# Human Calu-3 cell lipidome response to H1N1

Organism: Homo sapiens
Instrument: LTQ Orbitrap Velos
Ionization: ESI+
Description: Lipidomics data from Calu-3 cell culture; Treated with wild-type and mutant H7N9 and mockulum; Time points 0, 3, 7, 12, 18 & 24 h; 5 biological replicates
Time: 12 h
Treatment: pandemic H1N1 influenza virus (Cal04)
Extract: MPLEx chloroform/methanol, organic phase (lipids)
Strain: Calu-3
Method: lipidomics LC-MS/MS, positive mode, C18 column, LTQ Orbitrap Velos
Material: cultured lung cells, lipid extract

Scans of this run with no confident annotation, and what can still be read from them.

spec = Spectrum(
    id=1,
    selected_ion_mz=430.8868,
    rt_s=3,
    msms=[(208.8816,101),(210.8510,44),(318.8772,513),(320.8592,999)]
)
Reads as inorganic or metal-containing ion. A better scan would help confirm this. (p = 0.74)

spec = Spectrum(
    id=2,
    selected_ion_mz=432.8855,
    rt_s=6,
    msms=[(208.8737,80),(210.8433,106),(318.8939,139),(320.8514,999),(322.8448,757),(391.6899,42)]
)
Reads as inorganic or metal-containing ion. A better scan would help confirm this. (p = 0.78)

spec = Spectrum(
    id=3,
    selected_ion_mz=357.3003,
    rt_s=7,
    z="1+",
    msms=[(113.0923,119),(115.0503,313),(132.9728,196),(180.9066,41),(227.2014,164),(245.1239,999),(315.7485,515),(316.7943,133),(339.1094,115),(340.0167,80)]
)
Composition C21H41O4+; not identified further. A better scan would help confirm this. Much of the strong signal is not assigned to this ion.

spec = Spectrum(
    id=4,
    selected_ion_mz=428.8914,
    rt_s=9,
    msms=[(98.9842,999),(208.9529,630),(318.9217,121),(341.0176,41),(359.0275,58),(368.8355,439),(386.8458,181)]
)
Likely Tris(1,3-dichloro-2-propyl) phosphate, O=P(OC(CCl)CCl)(OC(CCl)CCl)OC(CCl)CCl or a close isomer (C9H15Cl6O4P, [M+H]+). Class: Organic phosphoric acids and derivatives. (p = 0.75).
Structure candidates for C9H15Cl6O4P [M+H]+, most likely first: Tris(1,3-dichloro-2-propyl) phosphate, O=P(OC(CCl)CCl)(OC(CCl)CCl)OC(CCl)CCl (0.39); other (0.61)
Peaks: 208.9529 = C3H8Cl2O4P+; 368.8355 = C6H8Cl6O3P+ (C3H8O lost); 386.8458 = C6H10Cl6O4P+ (C3H6 lost)

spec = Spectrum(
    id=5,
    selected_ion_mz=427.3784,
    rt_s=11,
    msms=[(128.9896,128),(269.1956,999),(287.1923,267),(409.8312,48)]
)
Composition C26H51O4+; not identified further. A better scan would help confirm this. Much of the strong signal is not assigned to this ion.

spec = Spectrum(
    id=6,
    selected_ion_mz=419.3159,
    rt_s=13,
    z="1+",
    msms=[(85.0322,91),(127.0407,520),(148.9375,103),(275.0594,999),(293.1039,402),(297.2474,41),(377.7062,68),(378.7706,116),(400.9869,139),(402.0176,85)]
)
Tentative composition C26H43O4+. A better scan would help confirm this. Much of the strong signal is not assigned to this ion.

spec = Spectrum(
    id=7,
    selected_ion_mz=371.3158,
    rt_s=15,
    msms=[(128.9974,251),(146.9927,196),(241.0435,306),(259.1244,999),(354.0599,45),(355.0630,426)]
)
Composition C22H43O4+; not identified further. A better scan would help confirm this. Much of the strong signal is not assigned to this ion.

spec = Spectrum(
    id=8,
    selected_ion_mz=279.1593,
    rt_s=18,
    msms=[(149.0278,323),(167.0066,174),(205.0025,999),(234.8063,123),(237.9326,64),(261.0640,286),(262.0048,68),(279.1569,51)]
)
Composition C16H23O4+; not identified further. A better scan would help confirm this. Much of the strong signal is not assigned to this ion.

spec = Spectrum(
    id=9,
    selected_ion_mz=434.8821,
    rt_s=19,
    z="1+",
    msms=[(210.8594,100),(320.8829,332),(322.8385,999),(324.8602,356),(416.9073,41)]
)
Reads as inorganic or metal-containing ion. (p = 0.80)

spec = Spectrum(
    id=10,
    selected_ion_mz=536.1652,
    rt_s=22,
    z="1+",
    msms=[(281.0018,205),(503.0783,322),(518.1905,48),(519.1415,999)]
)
Reads as siloxane background ion. A better scan would help confirm this. (p = 0.93)

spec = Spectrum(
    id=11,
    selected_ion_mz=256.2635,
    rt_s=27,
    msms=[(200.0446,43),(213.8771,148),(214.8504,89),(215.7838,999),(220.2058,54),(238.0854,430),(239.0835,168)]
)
Tentative composition C16H34NO+. Much of the strong signal is not assigned to this ion.

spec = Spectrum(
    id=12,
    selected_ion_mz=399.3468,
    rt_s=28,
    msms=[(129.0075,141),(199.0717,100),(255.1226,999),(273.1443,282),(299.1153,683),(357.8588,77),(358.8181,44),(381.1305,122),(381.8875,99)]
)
Tentative composition C24H47O4+. Much of the strong signal is not assigned to this ion.

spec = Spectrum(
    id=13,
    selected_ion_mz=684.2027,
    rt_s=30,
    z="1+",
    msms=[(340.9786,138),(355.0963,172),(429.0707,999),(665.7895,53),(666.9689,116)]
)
Reads as siloxane background ion. A better scan would help confirm this. (p = 0.93)

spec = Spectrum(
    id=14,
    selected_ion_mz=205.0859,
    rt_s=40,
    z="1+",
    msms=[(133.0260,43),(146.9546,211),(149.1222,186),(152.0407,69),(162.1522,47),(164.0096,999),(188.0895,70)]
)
Tentative composition C12H13O3+. A better scan would help confirm this. Much of the strong signal is not assigned to this ion.

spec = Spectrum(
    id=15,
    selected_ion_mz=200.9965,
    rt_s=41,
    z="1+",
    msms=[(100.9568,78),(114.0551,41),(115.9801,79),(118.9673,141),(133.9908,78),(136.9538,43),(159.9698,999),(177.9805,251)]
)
Reads as inorganic or metal-containing ion. (p = 0.80)

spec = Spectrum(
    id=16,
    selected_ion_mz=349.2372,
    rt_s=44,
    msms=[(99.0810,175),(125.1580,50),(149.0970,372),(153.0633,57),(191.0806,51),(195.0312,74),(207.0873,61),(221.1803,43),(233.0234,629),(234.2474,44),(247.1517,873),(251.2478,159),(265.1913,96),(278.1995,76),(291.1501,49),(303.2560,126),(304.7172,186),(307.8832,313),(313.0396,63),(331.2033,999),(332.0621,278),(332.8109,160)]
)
Tentative composition C21H33O4+. A better scan would help confirm this. Much of the strong signal is not assigned to this ion.

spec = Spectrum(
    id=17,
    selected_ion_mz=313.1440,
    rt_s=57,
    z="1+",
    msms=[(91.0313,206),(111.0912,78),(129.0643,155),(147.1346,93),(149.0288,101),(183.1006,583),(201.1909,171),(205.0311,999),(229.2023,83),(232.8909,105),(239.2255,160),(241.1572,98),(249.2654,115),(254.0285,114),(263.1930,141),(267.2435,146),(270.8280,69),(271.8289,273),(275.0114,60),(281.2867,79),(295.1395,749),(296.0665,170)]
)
Tentative composition C19H21O4+. A better scan would help confirm this. Much of the strong signal is not assigned to this ion.

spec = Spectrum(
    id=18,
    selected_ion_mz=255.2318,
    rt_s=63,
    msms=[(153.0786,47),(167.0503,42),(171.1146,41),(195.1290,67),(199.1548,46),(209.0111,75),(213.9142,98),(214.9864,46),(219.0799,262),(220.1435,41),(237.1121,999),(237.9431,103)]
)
Tentative composition C16H31O2+. Much of the strong signal is not assigned to this ion.

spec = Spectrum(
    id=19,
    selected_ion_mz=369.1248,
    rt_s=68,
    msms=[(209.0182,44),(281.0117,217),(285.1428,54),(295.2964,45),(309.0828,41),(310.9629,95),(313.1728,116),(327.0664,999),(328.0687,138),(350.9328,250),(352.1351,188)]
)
Tentative composition C21H22O4P+. A better scan would help confirm this. Much of the strong signal is not assigned to this ion.

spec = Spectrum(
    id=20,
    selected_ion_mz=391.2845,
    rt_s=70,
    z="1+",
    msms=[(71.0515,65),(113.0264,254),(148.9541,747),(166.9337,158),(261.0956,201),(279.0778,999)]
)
Tentative composition C24H39O4+. A better scan would help confirm this. Much of the strong signal is not assigned to this ion.

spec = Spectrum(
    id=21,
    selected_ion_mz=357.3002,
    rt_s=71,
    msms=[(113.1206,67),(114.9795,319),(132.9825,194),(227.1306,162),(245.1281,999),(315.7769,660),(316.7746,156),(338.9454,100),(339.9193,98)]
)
Tentative composition C21H41O4+. A better scan would help confirm this. Much of the strong signal is not assigned to this ion.

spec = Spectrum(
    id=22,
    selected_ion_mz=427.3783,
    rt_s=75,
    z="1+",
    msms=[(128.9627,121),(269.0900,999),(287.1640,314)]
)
Composition C26H51O4+; not identified further. A better scan would help confirm this. Much of the strong signal is not assigned to this ion.
